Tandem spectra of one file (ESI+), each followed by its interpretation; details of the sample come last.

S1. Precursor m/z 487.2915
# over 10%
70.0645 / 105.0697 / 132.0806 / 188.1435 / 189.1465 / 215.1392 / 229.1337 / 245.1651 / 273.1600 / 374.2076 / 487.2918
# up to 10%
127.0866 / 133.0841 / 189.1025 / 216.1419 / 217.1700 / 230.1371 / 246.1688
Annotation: Likely formula C26H38N4O5 ([M+H]+, ion C26H39N4O5+). Retention time: 399 s.
Annotated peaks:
  487.2918 = C26H39N4O5+ (precursor)
  374.2076 = C20H28N3O4+
  273.1600 = C16H21N2O2+
  245.1651 = C15H21N2O+
  229.1337 = C14H17N2O+
  217.1700 = C14H21N2+
  215.1392 = C10H19N2O3+
  189.1025 = C11H13N2O+
  188.1435 = C13H18N+
  132.0806 = C9H10N+
  127.0866 = C6H11N2O+
  105.0697 = C8H9+
  70.0645 = C4H8N+

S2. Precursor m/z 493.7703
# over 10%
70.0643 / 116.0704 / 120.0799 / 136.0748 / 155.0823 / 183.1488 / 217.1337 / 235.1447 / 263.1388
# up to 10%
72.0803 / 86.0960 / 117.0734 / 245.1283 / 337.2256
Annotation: Fragments with one fitting formula: 120.0799 C8H10N+, 116.0704 C5H10NO2+, 86.0960 C5H12N+, 72.0803 C4H10N+. No confident formula. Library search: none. Retention time: 409 s.

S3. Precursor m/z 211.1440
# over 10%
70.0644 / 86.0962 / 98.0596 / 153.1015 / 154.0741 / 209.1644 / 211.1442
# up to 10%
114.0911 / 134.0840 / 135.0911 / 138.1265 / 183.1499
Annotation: [M+H]+ of C11H18N2O2; probably Cyclo(proline-leucine), CC(C)CC1NC(=O)C2CCCN2C1=O or a near isomer. Retention time: 410 s.
Annotated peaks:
  211.1442 = C11H19N2O2+ (precursor)
  154.0741 = C7H10N2O2+•
  153.1015 = C8H13N2O+ (C3H6O lost)
  138.1265 = C9H16N+ (C2H3NO2 lost)
  135.0911 = C8H11N2+ (C3H8O2 lost)
  134.0840 = C8H10N2+•
  114.0911 = C6H12NO+ (C5H7NO lost)
  98.0596 = C5H8NO+
  86.0962 = C5H12N+
  70.0644 = C4H8N+
Ranked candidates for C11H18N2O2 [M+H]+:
  Cyclo(proline-leucine), CC(C)CC1NC(=O)C2CCCN2C1=O, p=0.77
  not listed, p=0.23

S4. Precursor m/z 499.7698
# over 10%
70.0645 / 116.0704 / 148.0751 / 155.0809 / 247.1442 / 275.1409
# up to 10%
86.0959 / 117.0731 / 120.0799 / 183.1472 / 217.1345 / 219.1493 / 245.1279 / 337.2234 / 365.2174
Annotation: Fragments with one fitting formula: 155.0809 C7H11N2O2+, 116.0704 C5H10NO2+, 86.0959 C5H12N+, 70.0645 C4H8N+. Commonly read as 70.0645 (proline immonium), though other structures fit. No confident formula. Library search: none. Retention time: 423 s.

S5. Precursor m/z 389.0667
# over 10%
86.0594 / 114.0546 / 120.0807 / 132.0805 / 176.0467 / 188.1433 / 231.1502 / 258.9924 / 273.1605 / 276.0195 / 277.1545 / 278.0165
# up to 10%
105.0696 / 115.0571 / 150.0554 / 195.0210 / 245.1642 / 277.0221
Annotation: Likely formula C16H18Cl2N2O5 ([M+H]+, ion C16H19Cl2N2O5+). Retention time: 427 s.
Annotated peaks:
  258.9924 = C11H9Cl2O3+
  195.0210 = C10H8ClO2+
  188.1433 = C13H18N+
  176.0467 = C7H11ClNO2+
  150.0554 = C8H8NO2+
  132.0805 = C9H10N+
  120.0807 = C8H10N+
  114.0546 = C5H8NO2+
  105.0696 = C8H9+
  86.0594 = C4H8NO+

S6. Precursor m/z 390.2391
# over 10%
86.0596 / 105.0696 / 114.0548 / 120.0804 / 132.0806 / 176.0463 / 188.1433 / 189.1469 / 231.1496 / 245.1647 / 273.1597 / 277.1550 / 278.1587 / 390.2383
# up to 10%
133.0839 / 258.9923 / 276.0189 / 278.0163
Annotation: Best ion formula, uncertain: C21H32N3O4+. This scan alone may not settle the call. Retention time: 428 s.
Annotated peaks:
  390.2383 = C21H32N3O4+ (precursor)
  277.1550 = C15H21N2O3+
  273.1597 = C16H21N2O2+
  245.1647 = C15H21N2O+
  231.1496 = C14H19N2O+
  188.1433 = C13H18N+
  176.0463 = C10H8O3+•
  132.0806 = C9H10N+
  120.0804 = C8H10N+
  114.0548 = C5H8NO2+
  105.0696 = C8H9+
  86.0596 = C4H8NO+

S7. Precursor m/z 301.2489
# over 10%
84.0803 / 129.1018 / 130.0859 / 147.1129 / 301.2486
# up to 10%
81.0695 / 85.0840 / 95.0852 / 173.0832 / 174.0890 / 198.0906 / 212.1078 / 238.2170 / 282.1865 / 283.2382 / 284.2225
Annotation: Tentatively Lys-C10:0, CCCCCCCCCC(=O)NC(CCCCN)C(=O)O (C16H32N2O3, [M+H]+). Retention time: 430 s.
Annotated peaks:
  301.2486 = C16H33N2O3+ (precursor)
  238.2170 = C15H28NO+ (CH5NO2 lost)
  147.1129 = C6H15N2O2+
  130.0859 = C6H12NO2+
  129.1018 = C6H13N2O+
  95.0852 = C7H11+
  84.0803 = C5H10N+
Ranked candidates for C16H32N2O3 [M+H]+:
  Lys-C10:0, CCCCCCCCCC(=O)NC(CCCCN)C(=O)O, p=0.65
  not listed, p=0.35

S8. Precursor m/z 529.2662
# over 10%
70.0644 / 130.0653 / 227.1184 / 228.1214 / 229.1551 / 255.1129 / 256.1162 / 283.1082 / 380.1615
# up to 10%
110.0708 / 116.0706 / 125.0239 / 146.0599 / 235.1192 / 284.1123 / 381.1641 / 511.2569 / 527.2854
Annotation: Best ion formula, uncertain: C27H37N4O7+. Another ion of the same compound would help confirm this. Retention time: 430 s.
Annotated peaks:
  283.1082 = C16H15N2O3+
  255.1129 = C15H15N2O2+
  235.1192 = C11H15N4O2+
  229.1551 = C11H21N2O3+
  227.1184 = C14H15N2O+
  146.0599 = C9H8NO+
  130.0653 = C9H8N+
  70.0644 = C4H8N+

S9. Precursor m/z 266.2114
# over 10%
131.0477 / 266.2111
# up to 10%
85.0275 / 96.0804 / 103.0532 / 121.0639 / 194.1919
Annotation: Best ion formula, uncertain: C16H28NO2+. Retention time: 455 s.
Annotated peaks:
  266.2111 = C16H28NO2+ (precursor)
  121.0639 = C8H9O+
  103.0532 = C8H7+
  96.0804 = C6H10N+
  85.0275 = C4H5O2+

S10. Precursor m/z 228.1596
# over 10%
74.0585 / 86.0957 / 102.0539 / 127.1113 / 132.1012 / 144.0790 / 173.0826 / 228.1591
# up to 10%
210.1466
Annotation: The ion is C12H22NO3+. This scan alone may not settle the call. Retention time: 460 s.
Annotated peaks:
  228.1591 = C12H22NO3+ (precursor)
  132.1012 = C6H14NO2+ (C6H8O lost)
  127.1113 = C8H15O+
  102.0539 = C4H8NO2+
  86.0957 = C5H12N+

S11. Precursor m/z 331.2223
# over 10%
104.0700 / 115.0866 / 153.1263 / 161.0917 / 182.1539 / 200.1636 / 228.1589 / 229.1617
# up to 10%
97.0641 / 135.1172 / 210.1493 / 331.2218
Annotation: Best ion formula, uncertain: C16H31N2O5+. Retention time: 462 s.
Annotated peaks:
  331.2218 = C16H31N2O5+ (precursor)
  228.1589 = C12H22NO3+
  210.1493 = C12H20NO2+
  200.1636 = C11H22NO2+
  182.1539 = C11H20NO+
  161.0917 = C6H13N2O3+
  153.1263 = C10H17O+
  135.1172 = C10H15+
  115.0866 = C5H11N2O+
  104.0700 = C4H10NO2+
  97.0641 = C6H9O+
Ranked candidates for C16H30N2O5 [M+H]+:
  CCCCCCCC(O)CC(=O)NCC(=O)NC(CC)C(=O)O (in silico), p=0.12
  not listed, p=0.88

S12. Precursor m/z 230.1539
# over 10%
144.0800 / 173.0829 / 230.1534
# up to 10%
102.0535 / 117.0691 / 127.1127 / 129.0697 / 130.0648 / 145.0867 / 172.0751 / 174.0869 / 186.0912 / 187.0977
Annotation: Tentatively 3-Methyl-2-pentyl-1H-quinolin-4-one, CCCCCc1[nH]c2ccccc2c(=O)c1C (C15H19NO, [M+H]+). Retention time: 467 s.
Annotated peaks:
  230.1534 = C15H20NO+ (precursor)
  186.0912 = C12H12NO+ (C3H8 lost)
  173.0829 = C11H11NO+•
  144.0800 = C10H10N+ (C5H10O lost)
  130.0648 = C9H8N+
Ranked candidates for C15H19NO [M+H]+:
  3-Methyl-2-pentyl-1H-quinolin-4-one, CCCCCc1[nH]c2ccccc2c(=O)c1C, p=0.62
  1-Methyl-2-pentyl-4(1H)-quinolinone, CCCCCc1cc(=O)c2ccccc2n1C, p=0.04
  2-methyl-3-pentyl-1H-quinolin-4-one, CCCCCc1c(C)[nH]c2ccccc2c1=O, p=0.04
  not listed, p=0.30

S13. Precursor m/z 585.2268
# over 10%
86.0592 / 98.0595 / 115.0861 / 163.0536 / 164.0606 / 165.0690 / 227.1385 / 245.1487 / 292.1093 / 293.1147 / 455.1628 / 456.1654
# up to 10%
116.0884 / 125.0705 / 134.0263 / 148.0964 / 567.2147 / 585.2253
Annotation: Tentative formulas, best first: C30H37N2O8S+ (score 0.53, explains 90%). The first would be C30H36N2O8S as [M+H]+. Under C30H37N2O8S+: fragment formulas: 567.2147 C30H35N2O7S+, 455.1628 C24H27N2O5S+, 245.1487 C11H21N2O4+, 227.1385 C11H19N2O3+, 148.0964 C6H14NO3+, 134.0263 C4H8NO2S+, 125.0705 C6H9N2O+, 115.0861 C5H11N2O+, 98.0595 C5H8NO+, 86.0592 C4H8NO+. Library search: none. Retention time: 468 s.

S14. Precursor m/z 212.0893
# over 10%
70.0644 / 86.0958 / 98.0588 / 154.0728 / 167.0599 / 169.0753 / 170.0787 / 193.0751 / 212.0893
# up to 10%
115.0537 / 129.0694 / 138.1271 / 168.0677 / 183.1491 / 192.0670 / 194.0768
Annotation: Tentatively 1-acetyl beta carboline, CC(=O)c1nccc2c1[nH]c1ccccc12 (C13H10N2O, [M+H]+). The selected precursor is its M+1 isotope peak. Retention time: 472 s.

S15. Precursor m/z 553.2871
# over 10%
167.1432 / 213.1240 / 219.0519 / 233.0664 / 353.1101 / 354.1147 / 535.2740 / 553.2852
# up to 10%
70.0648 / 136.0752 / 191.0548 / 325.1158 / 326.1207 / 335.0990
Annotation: Neutral losses: H2O to 535.2740. Fragments with one fitting formula: 167.1432 C11H19O+, 136.0752 C8H10NO+, 70.0648 C4H8N+. No confident formula. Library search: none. Retention time: 476 s.

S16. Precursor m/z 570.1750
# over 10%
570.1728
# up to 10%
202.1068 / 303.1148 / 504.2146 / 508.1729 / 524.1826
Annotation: Likely formula C23H37N3O6S3 ([M+Na]+, ion C23H37N3NaO6S3+). Another ion of the same compound would help confirm this. Retention time: 491 s.
Annotated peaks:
  570.1728 = C23H37N3NaO6S3+ (precursor)
  508.1729 = C22H35N3NaO3S3+ (CH2O3 lost)
  504.2146 = C23H35N3NaO6S+ (H2S2 lost)
  202.1068 = C9H16NO4+

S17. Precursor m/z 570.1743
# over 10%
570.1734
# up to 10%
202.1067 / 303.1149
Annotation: Likely formula C23H37N3O6S3 ([M+Na]+, ion C23H37N3NaO6S3+). Another ion of the same compound would help confirm this. Retention time: 493 s.
Annotated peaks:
  570.1734 = C23H37N3NaO6S3+ (precursor)
  202.1067 = C9H16NO4+

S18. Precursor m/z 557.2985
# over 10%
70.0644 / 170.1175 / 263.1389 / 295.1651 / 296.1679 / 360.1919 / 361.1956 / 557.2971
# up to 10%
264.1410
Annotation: Likely formula C29H40N4O7 ([M+H]+, ion C29H41N4O7+). Retention time: 516 s.
Annotated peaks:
  557.2971 = C29H41N4O7+ (precursor)
  360.1919 = C19H26N3O4+
  295.1651 = C15H23N2O4+
  263.1389 = C14H19N2O3+
  170.1175 = C9H16NO2+
  70.0644 = C4H8N+

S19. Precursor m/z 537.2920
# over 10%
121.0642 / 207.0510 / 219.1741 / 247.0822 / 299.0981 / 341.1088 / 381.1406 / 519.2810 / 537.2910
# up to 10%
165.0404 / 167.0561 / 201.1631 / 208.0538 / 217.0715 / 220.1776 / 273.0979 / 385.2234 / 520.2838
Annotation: Likely formula C26H40N4O8 ([M+H]+, ion C26H41N4O8+). Retention time: 541 s.
Annotated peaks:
  537.2910 = C26H41N4O8+ (precursor)
  519.2810 = C26H39N4O7+ (H2O lost)
  385.2234 = C21H29N4O3+
  381.1406 = C16H21N4O7+
  341.1088 = C13H17N4O7+
  299.0981 = C11H15N4O6+
  273.0979 = C13H13N4O3+
  247.0822 = C11H11N4O3+
  219.1741 = C15H23O+
  217.0715 = C10H9N4O2+
  207.0510 = C8H7N4O3+
  201.1631 = C15H21+
  167.0561 = C6H7N4O2+
  165.0404 = C6H5N4O2+
  121.0642 = C8H9O+

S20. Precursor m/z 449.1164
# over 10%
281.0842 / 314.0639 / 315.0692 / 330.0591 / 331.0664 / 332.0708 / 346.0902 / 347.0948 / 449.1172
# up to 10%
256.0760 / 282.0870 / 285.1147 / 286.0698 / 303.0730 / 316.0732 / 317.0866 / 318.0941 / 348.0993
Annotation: Best ion formula, uncertain: C24H21N2O5S+. Retention time: 572 s.
Annotated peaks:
  449.1172 = C24H21N2O5S+ (precursor)
  346.0902 = C21H16NO2S+
  331.0664 = C20H13NO2S+•
  318.0941 = C20H16NOS+
  314.0639 = C20H12NOS+
  286.0698 = C15H12NO5+

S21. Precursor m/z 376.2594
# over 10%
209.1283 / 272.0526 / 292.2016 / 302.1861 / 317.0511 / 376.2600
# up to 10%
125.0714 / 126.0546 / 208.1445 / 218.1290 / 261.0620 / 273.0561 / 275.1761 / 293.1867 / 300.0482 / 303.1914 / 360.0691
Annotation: Best ion formula, uncertain: C21H34N3O3+. Retention time: 573 s.

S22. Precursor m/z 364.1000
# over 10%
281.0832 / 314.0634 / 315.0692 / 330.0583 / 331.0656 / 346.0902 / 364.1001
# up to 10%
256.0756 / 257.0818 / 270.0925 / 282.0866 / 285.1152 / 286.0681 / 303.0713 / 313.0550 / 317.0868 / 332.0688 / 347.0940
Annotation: Likely formula C21H17NO3S ([M+H]+, ion C21H18NO3S+). Retention time: 578 s.
Annotated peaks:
  364.1001 = C21H18NO3S+ (precursor)
  346.0902 = C21H16NO2S+ (H2O lost)
  331.0656 = C20H13NO2S+•
  330.0583 = C20H12NO2S+ (CH6O lost)
  314.0634 = C20H12NOS+ (CH6O2 lost)
  303.0713 = C19H13NOS+•
  286.0681 = C19H12NS+ (C2H6O3 lost)
  281.0832 = C20H11NO+•
  256.0756 = C18H10NO+

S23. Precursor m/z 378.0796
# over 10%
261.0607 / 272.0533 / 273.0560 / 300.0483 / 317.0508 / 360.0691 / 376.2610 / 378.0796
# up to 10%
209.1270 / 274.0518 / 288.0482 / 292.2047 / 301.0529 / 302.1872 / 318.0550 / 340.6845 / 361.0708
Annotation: Neutral losses: H2O to 360.0691. Tentative formulas, best first: C21H16NO4S+ (score 0.59, explains 72%). Under C21H16NO4S+: assigned ions: 360.0691 C21H14NO3S+, 300.0483 C19H10NOS+, 272.0533 C18H10NS+. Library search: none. Retention time: 579 s.

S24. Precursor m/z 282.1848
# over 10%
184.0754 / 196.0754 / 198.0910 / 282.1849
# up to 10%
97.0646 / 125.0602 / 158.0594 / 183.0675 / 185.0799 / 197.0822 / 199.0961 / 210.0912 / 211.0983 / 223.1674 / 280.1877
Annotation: Tentative formulas, best first: C19H24NO+ (score 0.72, explains 63%). The first would be C19H23NO as [M+H]+. Under C19H24NO+: assigned ions: 210.0912 C14H12NO+, 198.0910 C13H12NO+, 196.0754 C13H10NO+, 184.0754 C12H10NO+, 158.0594 C10H8NO+, 97.0646 C6H9O+. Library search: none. Retention time: 582 s.

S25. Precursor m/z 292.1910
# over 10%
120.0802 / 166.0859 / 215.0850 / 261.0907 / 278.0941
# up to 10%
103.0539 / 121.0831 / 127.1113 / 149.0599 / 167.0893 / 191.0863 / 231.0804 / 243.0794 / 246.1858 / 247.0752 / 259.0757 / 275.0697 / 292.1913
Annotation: Tentatively Phe-C8:0, CCCCCCCC(=O)NC(Cc1ccccc1)C(=O)O (C17H25NO3, [M+H]+). Class: Carboxylic acids and derivatives. Retention time: 584 s.
Annotated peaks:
  292.1913 = C17H26NO3+ (precursor)
  166.0859 = C9H12NO2+
  127.1113 = C8H15O+
  120.0802 = C8H10N+
  103.0539 = C8H7+
Ranked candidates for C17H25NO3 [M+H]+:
  Phe-C8:0, CCCCCCCC(=O)NC(Cc1ccccc1)C(=O)O, p=0.68
  not listed, p=0.32

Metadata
Organism: Burkholderia thailandensis
MS platform: impact II
Study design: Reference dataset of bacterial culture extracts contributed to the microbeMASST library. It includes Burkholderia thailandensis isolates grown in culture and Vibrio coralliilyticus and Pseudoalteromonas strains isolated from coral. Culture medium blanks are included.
Material: bacterial culture extract
Tags: microbeMAAST, Burkholderia, Virbrio
